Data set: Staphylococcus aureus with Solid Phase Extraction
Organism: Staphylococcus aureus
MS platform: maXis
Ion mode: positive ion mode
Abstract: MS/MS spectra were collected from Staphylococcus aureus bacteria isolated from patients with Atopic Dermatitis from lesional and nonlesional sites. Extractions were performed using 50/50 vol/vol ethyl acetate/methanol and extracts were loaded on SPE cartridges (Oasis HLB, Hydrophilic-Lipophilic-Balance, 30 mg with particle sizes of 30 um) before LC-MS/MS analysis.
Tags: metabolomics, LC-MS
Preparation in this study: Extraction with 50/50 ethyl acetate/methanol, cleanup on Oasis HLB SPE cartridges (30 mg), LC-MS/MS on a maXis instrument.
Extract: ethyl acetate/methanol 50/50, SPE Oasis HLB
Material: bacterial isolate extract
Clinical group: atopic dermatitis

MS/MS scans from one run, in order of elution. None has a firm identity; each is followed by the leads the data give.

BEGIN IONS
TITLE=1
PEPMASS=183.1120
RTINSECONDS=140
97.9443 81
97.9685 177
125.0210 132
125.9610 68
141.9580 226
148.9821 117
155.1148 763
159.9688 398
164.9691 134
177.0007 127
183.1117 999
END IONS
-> The ion is C9H15N2O2+. A better scan would help confirm this.

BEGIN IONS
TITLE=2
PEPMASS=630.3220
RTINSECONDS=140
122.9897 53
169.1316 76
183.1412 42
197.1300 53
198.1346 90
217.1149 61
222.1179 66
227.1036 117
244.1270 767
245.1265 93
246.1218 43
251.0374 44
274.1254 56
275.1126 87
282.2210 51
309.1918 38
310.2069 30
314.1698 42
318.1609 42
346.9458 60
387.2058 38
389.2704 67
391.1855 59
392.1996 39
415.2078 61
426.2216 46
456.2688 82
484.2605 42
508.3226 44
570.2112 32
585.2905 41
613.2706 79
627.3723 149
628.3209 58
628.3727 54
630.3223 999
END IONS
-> Ion C30H44N7O8+, likely [M+H]+ of C30H43N7O8; structure open. A better scan would help confirm this. Estimated probability 0.81.
Ranked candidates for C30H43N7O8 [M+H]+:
- NCCCCC(NC(=O)C1CCC(=O)N1)C(=O)NC(Cc1ccccc1)C(=O)N1CCCC1C(=O)NC(CCC(N)=O)C(=O)O (in silico) (0.15)
- other (0.85)
Fragment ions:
- m/z 197.1300 C15H17+
- m/z 198.1346 C8H16N5O+
- m/z 222.1179 C6H16N5O4+
- m/z 245.1265 C14H17N2O2+
- m/z 246.1218 C13H16N3O2+
- m/z 387.2058 C25H27N2O2+
- m/z 630.3223 C30H44N7O8+ (precursor)

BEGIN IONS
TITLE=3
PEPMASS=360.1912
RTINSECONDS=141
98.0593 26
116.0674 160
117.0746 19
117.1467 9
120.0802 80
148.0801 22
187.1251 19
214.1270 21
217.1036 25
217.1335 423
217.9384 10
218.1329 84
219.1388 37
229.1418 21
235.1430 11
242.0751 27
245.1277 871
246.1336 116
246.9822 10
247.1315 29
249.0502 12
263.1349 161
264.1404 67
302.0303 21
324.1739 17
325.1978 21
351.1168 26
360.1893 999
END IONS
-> Likely Pro-Phe-Pro, O=C(NC(Cc1ccccc1)C(=O)N1CCCC1C(=O)O)C1CCCN1 or a close isomer (C19H25N3O4, [M+H]+). Likely class: Polypeptides. Estimated probability 0.70.
Ranked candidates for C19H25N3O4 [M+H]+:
- Pro-Phe-Pro, O=C(NC(Cc1ccccc1)C(=O)N1CCCC1C(=O)O)C1CCCN1 (0.70)
- Phe-Pro-Pro, NC(Cc1ccccc1)C(=O)N1CCCC1C(=O)N1CCCC1C(=O)O (0.08)
- other (0.22)
Fragment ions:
- m/z 120.0802 C8H10N+
- m/z 217.1335 C13H17N2O+
- m/z 245.1277 C14H17N2O2+
- m/z 360.1893 C19H26N3O4+ (precursor)

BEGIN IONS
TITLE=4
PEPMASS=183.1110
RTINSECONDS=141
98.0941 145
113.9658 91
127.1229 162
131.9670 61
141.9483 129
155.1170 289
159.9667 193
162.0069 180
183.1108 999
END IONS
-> The ion is C9H15N2O2+. A better scan would help confirm this.

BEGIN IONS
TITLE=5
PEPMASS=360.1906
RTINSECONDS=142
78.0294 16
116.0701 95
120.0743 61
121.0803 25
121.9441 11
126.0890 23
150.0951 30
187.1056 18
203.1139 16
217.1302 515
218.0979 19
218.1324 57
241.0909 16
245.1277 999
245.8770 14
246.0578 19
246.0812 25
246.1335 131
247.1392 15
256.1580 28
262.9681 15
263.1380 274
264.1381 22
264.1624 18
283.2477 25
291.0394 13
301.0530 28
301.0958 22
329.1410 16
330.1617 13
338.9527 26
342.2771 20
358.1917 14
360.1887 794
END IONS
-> Tentatively Pro-Phe-Pro, O=C(NC(Cc1ccccc1)C(=O)N1CCCC1C(=O)O)C1CCCN1 or a related isomer (C19H25N3O4, [M+H]+). Estimated probability 0.70.
Ranked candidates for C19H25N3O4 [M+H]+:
- Pro-Phe-Pro, O=C(NC(Cc1ccccc1)C(=O)N1CCCC1C(=O)O)C1CCCN1 (0.70)
- Phe-Pro-Pro, NC(Cc1ccccc1)C(=O)N1CCCC1C(=O)N1CCCC1C(=O)O (0.08)
- other (0.22)
Fragment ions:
- m/z 116.0701 C5H10NO2+
- m/z 245.1277 C14H17N2O2+
- m/z 263.1380 C14H19N2O3+
- m/z 360.1887 C19H26N3O4+ (precursor)

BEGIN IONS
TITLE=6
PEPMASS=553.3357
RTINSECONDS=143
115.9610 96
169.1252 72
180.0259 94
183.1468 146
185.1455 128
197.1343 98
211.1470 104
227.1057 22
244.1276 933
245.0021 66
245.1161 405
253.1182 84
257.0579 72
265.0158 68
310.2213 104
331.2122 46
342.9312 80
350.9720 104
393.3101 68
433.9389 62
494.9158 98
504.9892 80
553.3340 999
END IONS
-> Ion formula probably C26H45N6O7+. A better scan would help confirm this. Estimated probability 0.71.
Ranked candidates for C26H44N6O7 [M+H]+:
- CC(C)CC(N)C(=O)N1CCCC1C(=O)NC(C(=O)N1CCCC1C(=O)NC(CCC(N)=O)C(=O)O)C(C)C (0.24)
- other (0.76)
Fragment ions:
- m/z 211.1470 C16H19+
- m/z 244.1276 C10H18N3O4+
- m/z 553.3340 C26H45N6O7+ (precursor)

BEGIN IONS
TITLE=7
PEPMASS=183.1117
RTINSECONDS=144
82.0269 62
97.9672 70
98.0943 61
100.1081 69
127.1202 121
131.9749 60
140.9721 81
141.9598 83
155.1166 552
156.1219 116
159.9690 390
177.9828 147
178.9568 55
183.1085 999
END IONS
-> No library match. No formula scored well. Precursor loses CO to 155.1166. Small ions: 98.0943 C6H12N+.

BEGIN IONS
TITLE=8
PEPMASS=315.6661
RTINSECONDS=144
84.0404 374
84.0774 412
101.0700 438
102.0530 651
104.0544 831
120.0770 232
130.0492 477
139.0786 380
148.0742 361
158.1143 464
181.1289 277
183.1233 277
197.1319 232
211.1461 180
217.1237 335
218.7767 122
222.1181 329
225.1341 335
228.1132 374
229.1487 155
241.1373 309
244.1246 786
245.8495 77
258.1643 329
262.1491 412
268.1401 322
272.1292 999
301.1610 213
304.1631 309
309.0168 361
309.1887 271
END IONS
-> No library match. No formula scored well. Small ions: 102.0530 C4H8NO2+, 101.0700 C4H9N2O+.

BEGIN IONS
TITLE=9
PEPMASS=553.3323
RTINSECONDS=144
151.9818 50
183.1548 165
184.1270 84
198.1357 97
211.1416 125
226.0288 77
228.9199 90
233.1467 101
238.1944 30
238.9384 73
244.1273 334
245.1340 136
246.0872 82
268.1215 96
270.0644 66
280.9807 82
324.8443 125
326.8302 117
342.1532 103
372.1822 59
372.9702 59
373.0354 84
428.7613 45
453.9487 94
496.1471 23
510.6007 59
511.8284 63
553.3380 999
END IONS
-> Ion C26H45N6O7+, likely [M+H]+ of C26H44N6O7; structure open. A better scan would help confirm this. Estimated probability 0.70.
Ranked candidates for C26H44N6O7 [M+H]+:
- CC(C)CC(N)C(=O)N1CCCC1C(=O)NC(C(=O)N1CCCC1C(=O)NC(CCC(N)=O)C(=O)O)C(C)C (0.24)
- other (0.76)
Fragment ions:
- m/z 151.9818 C2H2NO7+
- m/z 233.1467 C10H21N2O4+
- m/z 244.1273 C10H18N3O4+
- m/z 246.0872 C12H12N3O3+
- m/z 268.1215 C7H18N5O6+
- m/z 342.1532 C16H24NO7+
- m/z 372.1822 C15H26N5O6+
- m/z 553.3380 C26H45N6O7+ (precursor)

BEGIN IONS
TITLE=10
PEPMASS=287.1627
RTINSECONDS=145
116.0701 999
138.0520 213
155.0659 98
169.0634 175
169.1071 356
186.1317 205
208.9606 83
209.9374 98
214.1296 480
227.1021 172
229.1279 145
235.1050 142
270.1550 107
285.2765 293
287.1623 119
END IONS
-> Ion formula probably C13H23N2O5+. A better scan would help confirm this. Estimated probability 0.67.
Fragment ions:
- m/z 116.0701 C5H10NO2+
- m/z 155.0659 C3H11N2O5+
- m/z 169.0634 C12H9O+
- m/z 227.1021 C10H15N2O4+
- m/z 235.1050 C12H15N2O3+
- m/z 287.1623 C13H23N2O5+ (precursor)

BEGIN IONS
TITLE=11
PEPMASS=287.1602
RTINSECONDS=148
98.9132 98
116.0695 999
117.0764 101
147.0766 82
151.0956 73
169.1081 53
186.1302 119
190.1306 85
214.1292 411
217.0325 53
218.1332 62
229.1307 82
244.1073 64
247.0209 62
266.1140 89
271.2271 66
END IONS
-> Ion C13H23N2O5+, likely [M+H]+ of C13H22N2O5; structure open. A better scan would help confirm this. Estimated probability 0.73.
Fragment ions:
- m/z 116.0695 C5H10NO2+
- m/z 147.0766 C5H11N2O3+
- m/z 151.0956 C6H15O4+

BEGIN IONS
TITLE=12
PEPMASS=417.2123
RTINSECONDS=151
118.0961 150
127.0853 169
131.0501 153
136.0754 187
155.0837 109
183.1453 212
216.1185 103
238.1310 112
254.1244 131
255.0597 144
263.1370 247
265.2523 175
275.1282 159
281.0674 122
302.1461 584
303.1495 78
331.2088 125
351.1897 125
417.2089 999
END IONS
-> Ion C21H29N4O5+, likely [M+H]+ of C21H28N4O5; structure open. Likely class: Polypeptides. A better scan would help confirm this. Estimated probability 0.93.
Ranked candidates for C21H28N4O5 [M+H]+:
- NCC(=O)N1CCCC1C(=O)NC(Cc1ccccc1)C(=O)N1CCCC1C(=O)O (in silico) (0.14)
- other (0.86)
Fragment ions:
- m/z 118.0961 C4H12N3O+
- m/z 127.0853 C6H11N2O+
- m/z 131.0501 C9H7O+
- m/z 136.0754 C8H10NO+
- m/z 155.0837 C12H11+
- m/z 238.1310 C15H16N3+
- m/z 275.1282 C16H19O4+
- m/z 302.1461 C16H20N3O3+
- m/z 351.1897 C18H27N2O5+
- m/z 417.2089 C21H29N4O5+ (precursor)

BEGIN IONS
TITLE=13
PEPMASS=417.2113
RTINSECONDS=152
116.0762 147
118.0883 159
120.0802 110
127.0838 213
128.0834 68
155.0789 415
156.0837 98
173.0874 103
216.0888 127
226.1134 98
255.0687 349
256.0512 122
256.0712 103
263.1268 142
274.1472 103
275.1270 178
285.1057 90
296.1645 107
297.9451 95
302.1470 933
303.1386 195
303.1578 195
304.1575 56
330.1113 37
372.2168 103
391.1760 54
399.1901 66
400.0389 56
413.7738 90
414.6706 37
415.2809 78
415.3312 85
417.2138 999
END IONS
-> Ion C21H29N4O5+, likely [M+H]+ of C21H28N4O5; structure open. Likely class: Polypeptides. A better scan would help confirm this. Estimated probability 0.93.
Ranked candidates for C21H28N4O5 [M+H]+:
- NCC(=O)N1CCCC1C(=O)NC(Cc1ccccc1)C(=O)N1CCCC1C(=O)O (in silico) (0.14)
- other (0.86)
Fragment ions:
- m/z 120.0802 C8H10N+
- m/z 255.0687 C9H11N4O5+
- m/z 263.1268 C15H19O4+
- m/z 275.1270 C16H19O4+
- m/z 296.1645 C19H22NO2+
- m/z 302.1470 C16H20N3O3+
- m/z 417.2138 C21H29N4O5+ (precursor)

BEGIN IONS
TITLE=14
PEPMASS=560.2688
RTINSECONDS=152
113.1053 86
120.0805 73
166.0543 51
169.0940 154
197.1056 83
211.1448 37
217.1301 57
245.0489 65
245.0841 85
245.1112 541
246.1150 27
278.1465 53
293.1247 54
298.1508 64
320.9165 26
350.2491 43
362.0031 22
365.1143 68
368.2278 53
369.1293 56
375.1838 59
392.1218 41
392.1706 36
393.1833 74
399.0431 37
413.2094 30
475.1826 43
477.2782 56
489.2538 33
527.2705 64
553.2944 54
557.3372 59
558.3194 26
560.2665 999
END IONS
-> Likely CC(N)C(=O)N1CCCC1C(=O)NC(Cc1ccccc1)C(=O)N1CCCC1C(=O)NC(CCC(=O)O)C(=O)O or a close isomer (C27H37N5O8, [M+H]+). A better scan would help confirm this. Estimated probability 0.70.
Ranked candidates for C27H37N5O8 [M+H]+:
- CC(N)C(=O)N1CCCC1C(=O)NC(Cc1ccccc1)C(=O)N1CCCC1C(=O)NC(CCC(=O)O)C(=O)O (0.70)
- other (0.30)
Fragment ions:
- m/z 113.1053 C6H13N2+
- m/z 120.0805 C8H10N+
- m/z 197.1056 C13H13N2+
- m/z 211.1448 C11H19N2O2+
- m/z 245.0489 C7H9N4O6+
- m/z 245.1112 C10H17N2O5+
- m/z 375.1838 C15H27N4O7+
- m/z 392.1218 C16H18N5O7+
- m/z 392.1706 C20H26NO7+
- m/z 475.1826 C22H27N4O8+
- m/z 489.2538 C26H37N2O7+
- m/z 560.2665 C27H38N5O8+ (precursor)

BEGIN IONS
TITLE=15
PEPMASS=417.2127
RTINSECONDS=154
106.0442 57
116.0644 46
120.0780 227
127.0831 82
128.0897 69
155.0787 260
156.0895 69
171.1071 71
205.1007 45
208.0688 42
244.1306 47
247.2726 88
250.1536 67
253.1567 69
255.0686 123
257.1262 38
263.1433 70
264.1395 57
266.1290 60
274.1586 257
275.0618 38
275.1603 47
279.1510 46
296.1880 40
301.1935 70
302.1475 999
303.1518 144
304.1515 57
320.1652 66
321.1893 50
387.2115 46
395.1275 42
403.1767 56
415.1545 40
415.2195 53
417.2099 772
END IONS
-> Ion C21H29N4O5+, likely [M+H]+ of C21H28N4O5; structure open. A better scan would help confirm this. Estimated probability 0.93.
Ranked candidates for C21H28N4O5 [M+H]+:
- NCC(=O)N1CCCC1C(=O)NC(Cc1ccccc1)C(=O)N1CCCC1C(=O)O (in silico) (0.14)
- other (0.86)
Fragment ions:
- m/z 205.1007 C16H13+
- m/z 208.0688 C9H10N3O3+
- m/z 250.1536 C13H20N3O2+
- m/z 253.1567 C18H21O+
- m/z 255.0686 C9H11N4O5+
- m/z 263.1433 C19H19O+
- m/z 264.1395 C18H18NO+
- m/z 266.1290 C16H16N3O+
- m/z 274.1586 C20H20N+
- m/z 279.1510 C18H19N2O+
- m/z 302.1475 C16H20N3O3+
- m/z 321.1893 C16H25N4O3+
- m/z 417.2099 C21H29N4O5+ (precursor)

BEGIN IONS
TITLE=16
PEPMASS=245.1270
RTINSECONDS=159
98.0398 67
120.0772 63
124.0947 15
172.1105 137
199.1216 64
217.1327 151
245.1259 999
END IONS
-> Ion formula probably C14H17N2O2+. Estimated probability 0.68.
Ranked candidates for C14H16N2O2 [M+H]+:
- 4-amino-6-tert-butylquinoline-2-carboxylic acid, CC(C)(C)c1ccc2nc(C(=O)O)cc(N)c2c1 (0.20)
- other (0.80)
Fragment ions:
- m/z 172.1105 C12H14N+
- m/z 199.1216 C13H15N2+
- m/z 217.1327 C13H17N2O+
- m/z 245.1259 C14H17N2O2+ (precursor)
